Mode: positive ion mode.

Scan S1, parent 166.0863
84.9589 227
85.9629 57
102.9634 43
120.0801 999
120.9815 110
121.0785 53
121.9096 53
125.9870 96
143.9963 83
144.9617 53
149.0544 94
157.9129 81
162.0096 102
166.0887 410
[M+H]+ of C9H11NO2, probably Phenylalanine, NC(Cc1ccccc1)C(=O)O. A better scan would help confirm this. (p = 0.82). Observed at 0.7 min.
Fragment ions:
  m/z 120.0801 C8H10N+ phenylalanine immonium
Chance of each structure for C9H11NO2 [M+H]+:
  0.82 Phenylalanine, NC(Cc1ccccc1)C(=O)O
  0.18 none of these

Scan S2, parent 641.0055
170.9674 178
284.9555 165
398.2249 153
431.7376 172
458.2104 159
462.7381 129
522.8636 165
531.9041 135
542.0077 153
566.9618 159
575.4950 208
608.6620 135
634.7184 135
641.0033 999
Reads as inorganic or metal-containing ion. (p = 0.65). Observed at 1.1 min.

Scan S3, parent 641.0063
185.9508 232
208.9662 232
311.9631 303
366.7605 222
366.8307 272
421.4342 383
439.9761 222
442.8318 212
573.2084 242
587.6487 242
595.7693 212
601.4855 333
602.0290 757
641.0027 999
Reads as inorganic or metal-containing ion. (p = 0.65). Observed at 1.7 min.

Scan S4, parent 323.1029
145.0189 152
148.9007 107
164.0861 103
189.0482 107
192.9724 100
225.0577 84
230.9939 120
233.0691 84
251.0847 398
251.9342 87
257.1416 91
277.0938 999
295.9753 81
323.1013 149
Ion formula probably C18H15N2O4+. A better scan would help confirm this. Observed at 1.8 min.

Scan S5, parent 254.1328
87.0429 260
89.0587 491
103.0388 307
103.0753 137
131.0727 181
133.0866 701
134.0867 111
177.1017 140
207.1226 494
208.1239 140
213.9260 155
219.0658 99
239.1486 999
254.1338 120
Reads as magnesium adduct ion (MgC8H21N3O3Na+). (p = 0.52). Observed at 1.9 min.

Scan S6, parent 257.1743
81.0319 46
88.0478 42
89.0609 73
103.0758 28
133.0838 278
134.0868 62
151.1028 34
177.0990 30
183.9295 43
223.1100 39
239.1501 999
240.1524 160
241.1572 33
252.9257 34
Ion formula probably C14H25O4+. Another ion of the same compound would help confirm this. Much of the strong signal is not assigned to this ion. Observed at 1.9 min.

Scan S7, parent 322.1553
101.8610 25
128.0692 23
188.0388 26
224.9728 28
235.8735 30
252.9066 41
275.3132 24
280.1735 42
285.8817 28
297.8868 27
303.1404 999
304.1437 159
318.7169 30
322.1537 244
Ion formula probably C19H20N3O2+. A better scan would help confirm this. Observed at 2.0 min.

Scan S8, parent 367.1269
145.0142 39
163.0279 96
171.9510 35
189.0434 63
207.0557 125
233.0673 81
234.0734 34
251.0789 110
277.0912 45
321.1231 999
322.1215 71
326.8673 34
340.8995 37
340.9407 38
Ion formula probably C18H18F3N2O3+. A better scan would help confirm this. Observed at 2.2 min.

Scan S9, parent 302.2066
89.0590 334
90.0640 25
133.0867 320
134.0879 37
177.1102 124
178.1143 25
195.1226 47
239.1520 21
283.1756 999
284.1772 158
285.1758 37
Reads as magnesium adduct ion (MgC16H31O2Na+). (p = 0.53). Observed at 2.2 min.

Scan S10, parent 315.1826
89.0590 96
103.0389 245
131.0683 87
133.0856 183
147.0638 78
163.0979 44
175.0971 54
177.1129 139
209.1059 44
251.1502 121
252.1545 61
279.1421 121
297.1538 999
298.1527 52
Reads as magnesium adduct ion (MgC15H31O3S+). (p = 0.50). Observed at 2.2 min.

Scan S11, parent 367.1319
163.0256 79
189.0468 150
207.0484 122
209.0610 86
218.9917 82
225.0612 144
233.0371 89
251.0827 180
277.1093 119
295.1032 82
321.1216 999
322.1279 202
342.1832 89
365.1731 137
Ion formula probably C17H23N2O5S+. Another ion of the same compound would help confirm this. Observed at 2.2 min.

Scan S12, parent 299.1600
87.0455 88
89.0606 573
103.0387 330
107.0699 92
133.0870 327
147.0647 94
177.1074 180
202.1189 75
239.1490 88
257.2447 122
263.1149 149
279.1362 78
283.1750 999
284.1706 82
Ion formula probably C14H23N2O5+. This spectrum alone may not be enough to confirm it. Observed at 2.2 min.

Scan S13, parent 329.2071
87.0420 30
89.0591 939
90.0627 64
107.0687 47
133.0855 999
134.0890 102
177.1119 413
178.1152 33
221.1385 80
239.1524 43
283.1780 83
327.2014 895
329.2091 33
Ion formula probably C14H31O8+. What was isolated is the M+2 isotope of that ion. (p = 0.52). Observed at 2.4 min.

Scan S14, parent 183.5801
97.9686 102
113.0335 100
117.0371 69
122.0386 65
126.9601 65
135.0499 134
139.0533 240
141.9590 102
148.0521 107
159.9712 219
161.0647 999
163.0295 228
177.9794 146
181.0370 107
No annotation. Observed at 2.4 min.

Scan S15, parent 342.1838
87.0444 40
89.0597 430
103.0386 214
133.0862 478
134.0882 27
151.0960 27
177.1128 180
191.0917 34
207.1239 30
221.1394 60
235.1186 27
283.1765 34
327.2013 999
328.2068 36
Reads as magnesium adduct ion (MgC18H28N3S+). (p = 0.64). Observed at 2.4 min.

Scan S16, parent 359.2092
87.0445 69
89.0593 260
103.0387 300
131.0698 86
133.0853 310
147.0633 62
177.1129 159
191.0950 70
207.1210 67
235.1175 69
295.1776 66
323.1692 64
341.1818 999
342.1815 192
Reads as magnesium adduct ion (MgC17H35O4S+). (p = 0.81). Observed at 2.4 min.

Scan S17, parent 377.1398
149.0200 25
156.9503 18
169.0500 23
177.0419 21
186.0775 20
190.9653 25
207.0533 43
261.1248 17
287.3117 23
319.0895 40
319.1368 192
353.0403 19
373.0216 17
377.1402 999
Ion formula probably C14H26NaO10+. A better scan would help confirm this. (p = 0.90). Observed at 2.4 min.
Fragment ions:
  m/z 169.0500 C8H9O4+
  m/z 377.1402 C14H26NaO10+ (precursor)

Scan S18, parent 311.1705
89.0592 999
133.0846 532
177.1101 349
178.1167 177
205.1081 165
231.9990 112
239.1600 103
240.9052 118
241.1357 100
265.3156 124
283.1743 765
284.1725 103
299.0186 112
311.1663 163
The ion is C13H27O8+. A better scan would help confirm this. Observed at 2.5 min.

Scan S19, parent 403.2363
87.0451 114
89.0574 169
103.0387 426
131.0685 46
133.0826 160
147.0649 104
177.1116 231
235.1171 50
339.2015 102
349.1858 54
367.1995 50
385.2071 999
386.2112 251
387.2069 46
Reads as magnesium adduct ion (MgC14H36N4O6Na+). (p = 0.73). Observed at 2.5 min.

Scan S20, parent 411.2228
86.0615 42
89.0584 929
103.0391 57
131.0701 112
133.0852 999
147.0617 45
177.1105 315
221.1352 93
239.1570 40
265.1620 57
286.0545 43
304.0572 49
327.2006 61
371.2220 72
Ion formula probably C18H35O10+. A better scan would help confirm this. Observed at 2.6 min.

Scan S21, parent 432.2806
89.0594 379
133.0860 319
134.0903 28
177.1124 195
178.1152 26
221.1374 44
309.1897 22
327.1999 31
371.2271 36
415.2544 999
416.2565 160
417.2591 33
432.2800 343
[M+NH4]+ of C18H38O10, probably Nonaethylene glycol, OCCOCCOCCOCCOCCOCCOCCOCCOCCO. Likely class: Organooxygen compounds. (p = 0.87). Observed at 2.6 min.
Fragment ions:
  m/z 89.0594 C4H9O2+ (piece *CCOCCO)
  m/z 221.1374 C10H21O5+ (piece *CCOCCOCCOCCOCCO)
  m/z 415.2544 C18H39O10+ loss of NH3
  m/z 432.2800 C18H42NO10+ (precursor)
Chance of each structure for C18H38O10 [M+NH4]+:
  0.87 Nonaethylene glycol, OCCOCCOCCOCCOCCOCCOCCOCCOCCO
  0.13 none of these

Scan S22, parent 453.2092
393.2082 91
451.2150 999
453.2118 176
The ion is C18H38KO10+. Another ion of the same compound would help confirm this. Much of the strong signal is not assigned to this ion. Observed at 2.6 min.

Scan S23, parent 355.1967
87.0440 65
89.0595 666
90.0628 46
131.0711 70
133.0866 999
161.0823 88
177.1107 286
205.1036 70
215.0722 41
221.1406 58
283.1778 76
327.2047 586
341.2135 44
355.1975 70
Likely formula C15H30O9 ([M+H]+, ion C15H31O9+). A better scan would help confirm this. (p = 0.70). Observed at 2.7 min.
Fragment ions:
  m/z 87.0440 C4H7O2+
  m/z 89.0595 C4H9O2+
  m/z 355.1975 C15H31O9+ (precursor)
Chance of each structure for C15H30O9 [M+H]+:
  0.24 O=C(O)CCOCCOCCOCCOCCOCCOCCO
  0.08 COC(=O)COCCOCCOCCOCCOCCOCCO
  0.04 COCC(=O)OCCOCCOCCOCCOCCOCCO
  0.64 none of these

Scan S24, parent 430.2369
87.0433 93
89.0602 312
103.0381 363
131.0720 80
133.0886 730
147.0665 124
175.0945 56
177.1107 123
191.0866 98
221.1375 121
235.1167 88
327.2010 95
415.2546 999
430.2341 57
Fragments with one fitting formula: 103.0381 C4H7O3+, 89.0602 C4H9O2+, 87.0433 C4H7O2+. Possible markers: 89.0602 (polyethylene glycol unit). Observed at 2.7 min.

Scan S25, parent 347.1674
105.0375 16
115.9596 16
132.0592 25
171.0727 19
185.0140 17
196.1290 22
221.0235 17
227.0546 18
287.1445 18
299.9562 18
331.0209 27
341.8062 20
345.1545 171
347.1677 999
Mass differences fit C2H4O2 to 287.1445. Observed at 2.7 min.

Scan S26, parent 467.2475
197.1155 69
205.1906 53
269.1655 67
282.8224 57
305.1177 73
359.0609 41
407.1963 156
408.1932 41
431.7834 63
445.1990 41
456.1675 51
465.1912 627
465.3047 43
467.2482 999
Ion formula probably C19H40NaO11+. Another ion of the same compound would help confirm this. Observed at 2.7 min.

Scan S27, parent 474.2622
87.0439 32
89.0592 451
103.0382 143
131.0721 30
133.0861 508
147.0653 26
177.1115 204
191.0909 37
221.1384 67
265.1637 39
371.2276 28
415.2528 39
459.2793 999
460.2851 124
Fragments with one fitting formula: 103.0382 C4H7O3+, 89.0592 C4H9O2+. Possible markers: 89.0592 (polyethylene glycol unit). Observed at 2.7 min.

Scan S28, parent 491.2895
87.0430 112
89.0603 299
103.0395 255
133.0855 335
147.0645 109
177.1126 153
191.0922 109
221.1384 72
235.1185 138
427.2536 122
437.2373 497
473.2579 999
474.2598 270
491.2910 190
Ion formula probably C28H44O5P+. This spectrum alone may not be enough to confirm it. Observed at 2.8 min.

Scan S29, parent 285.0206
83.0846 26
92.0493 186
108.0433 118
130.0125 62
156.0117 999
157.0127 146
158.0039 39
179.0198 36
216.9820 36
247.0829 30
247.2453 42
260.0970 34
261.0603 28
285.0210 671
[M+H]+ of C10H9ClN4O2S; best candidate, uncertain: Sulfachloropyridazine, Nc1ccc(S(=O)(=O)Nc2ccc(Cl)nn2)cc1. Likely class: Benzene and substituted derivatives. A better scan would help confirm this. (p = 0.54). Observed at 2.8 min.
Fragment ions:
  m/z 92.0493 C6H6N+
  m/z 108.0433 C6H6NO+
  m/z 156.0117 C6H6NO2S+
  m/z 285.0210 C10H10ClN4O2S+ (precursor)
Chance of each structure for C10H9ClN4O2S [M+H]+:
  0.54 Sulfachloropyridazine, Nc1ccc(S(=O)(=O)Nc2ccc(Cl)nn2)cc1
  0.32 Sulfaclozine, Nc1ccc(S(=O)(=O)Nc2cncc(Cl)n2)cc1
  0.14 none of these

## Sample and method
Species: Homo sapiens
Instrument: maXis impact HD
Preparation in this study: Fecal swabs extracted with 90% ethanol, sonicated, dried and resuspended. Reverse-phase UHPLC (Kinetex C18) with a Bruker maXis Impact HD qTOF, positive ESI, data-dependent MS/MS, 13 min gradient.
Material: stool (fecal swab)
Extract: 90% ethanol-water
Method: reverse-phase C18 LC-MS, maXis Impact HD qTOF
Project: American Gut Phase 1 - Metabolomics
